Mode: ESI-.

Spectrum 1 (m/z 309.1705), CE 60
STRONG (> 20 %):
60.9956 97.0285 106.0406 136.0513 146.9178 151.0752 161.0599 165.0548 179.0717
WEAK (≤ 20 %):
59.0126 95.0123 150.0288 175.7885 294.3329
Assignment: Best ion formula, uncertain: C17H25O5-. Eluted at 6.2 min.

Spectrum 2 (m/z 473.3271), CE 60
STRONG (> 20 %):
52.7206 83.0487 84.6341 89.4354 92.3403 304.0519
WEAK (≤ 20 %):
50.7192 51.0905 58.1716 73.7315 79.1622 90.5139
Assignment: Best ion formula, uncertain: C29H45O5-. A better scan would help confirm this. Much of the strong signal is not assigned to this ion. Eluted at 6.2 min.

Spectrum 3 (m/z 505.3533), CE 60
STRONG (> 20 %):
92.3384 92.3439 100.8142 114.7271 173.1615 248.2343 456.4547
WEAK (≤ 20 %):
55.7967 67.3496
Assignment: Best ion formula, uncertain: C30H49O6-. A better scan would help confirm this. Much of the strong signal is not assigned to this ion. Eluted at 6.3 min.

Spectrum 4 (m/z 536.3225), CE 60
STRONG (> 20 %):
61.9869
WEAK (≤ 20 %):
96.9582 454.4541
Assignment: Best ion formula, uncertain: C29H46NO8-. Eluted at 6.3 min.

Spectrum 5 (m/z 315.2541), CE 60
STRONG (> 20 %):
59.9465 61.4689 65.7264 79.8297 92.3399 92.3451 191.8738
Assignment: The ion is C18H35O4-. A better scan would help confirm this. Much of the strong signal is not assigned to this ion. Eluted at 6.3 min.

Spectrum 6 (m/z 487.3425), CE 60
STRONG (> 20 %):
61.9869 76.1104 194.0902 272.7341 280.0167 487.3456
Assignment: Best ion formula, uncertain: C30H47O5-. Much of the strong signal is not assigned to this ion. Eluted at 6.3 min.

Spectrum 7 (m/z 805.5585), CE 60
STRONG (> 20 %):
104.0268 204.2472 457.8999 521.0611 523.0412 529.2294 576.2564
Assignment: The ion is C48H78NaO8-. Another ion of the same compound would help confirm this. Much of the strong signal is not assigned to this ion. Eluted at 6.3 min.

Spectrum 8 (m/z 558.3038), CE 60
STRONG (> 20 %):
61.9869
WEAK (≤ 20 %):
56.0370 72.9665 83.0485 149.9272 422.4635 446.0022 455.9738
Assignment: Best ion formula, uncertain: C29H45NNaO8-. Another ion of the same compound would help confirm this. Eluted at 6.3 min.

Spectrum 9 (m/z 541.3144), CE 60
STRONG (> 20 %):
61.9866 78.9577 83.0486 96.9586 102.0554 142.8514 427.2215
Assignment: Best ion formula, uncertain: C30H46NaO7-. Another ion of the same compound would help confirm this. Much of the strong signal is not assigned to this ion. Eluted at 6.3 min.

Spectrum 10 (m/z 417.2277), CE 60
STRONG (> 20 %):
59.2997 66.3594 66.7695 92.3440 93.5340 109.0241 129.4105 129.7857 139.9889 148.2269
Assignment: Best ion formula, uncertain: C24H33O6-. A better scan would help confirm this. Much of the strong signal is not assigned to this ion. Eluted at 6.3 min.

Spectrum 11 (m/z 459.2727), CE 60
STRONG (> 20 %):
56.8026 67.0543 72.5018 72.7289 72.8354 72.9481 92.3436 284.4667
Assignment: The ion is C25H40NaO6-. Another ion of the same compound would help confirm this. Much of the strong signal is not assigned to this ion. Eluted at 6.4 min.

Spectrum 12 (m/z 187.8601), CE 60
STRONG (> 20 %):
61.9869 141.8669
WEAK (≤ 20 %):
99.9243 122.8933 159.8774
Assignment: Reads as inorganic or metal-containing ion. Confidence 0.80. Eluted at 6.4 min.

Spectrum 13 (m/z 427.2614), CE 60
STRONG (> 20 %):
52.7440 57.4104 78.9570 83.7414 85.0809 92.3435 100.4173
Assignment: The ion is C24H40ClO4-. Another ion of the same compound would help confirm this. Much of the strong signal is not assigned to this ion. Eluted at 6.4 min.

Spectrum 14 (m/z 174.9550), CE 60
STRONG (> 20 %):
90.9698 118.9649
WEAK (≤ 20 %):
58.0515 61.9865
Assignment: Reads as inorganic or metal-containing ion. Confidence 0.80. Eluted at 6.4 min.

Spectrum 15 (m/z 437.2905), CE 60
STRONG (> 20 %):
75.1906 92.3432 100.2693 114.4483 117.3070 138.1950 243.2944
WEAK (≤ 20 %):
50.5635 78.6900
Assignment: The ion is C25H41O6-. A better scan would help confirm this. Much of the strong signal is not assigned to this ion. Eluted at 6.4 min.

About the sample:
Organism: Rattus norvegicus
MS platform: Thermo Q Exactive Orbitrap
Sample metadata: material: feces; dose: 100 mg/kg body weight; time: 2 weeks; health: CCl4-induced liver fibrosis; sample source: Sily
Dataset: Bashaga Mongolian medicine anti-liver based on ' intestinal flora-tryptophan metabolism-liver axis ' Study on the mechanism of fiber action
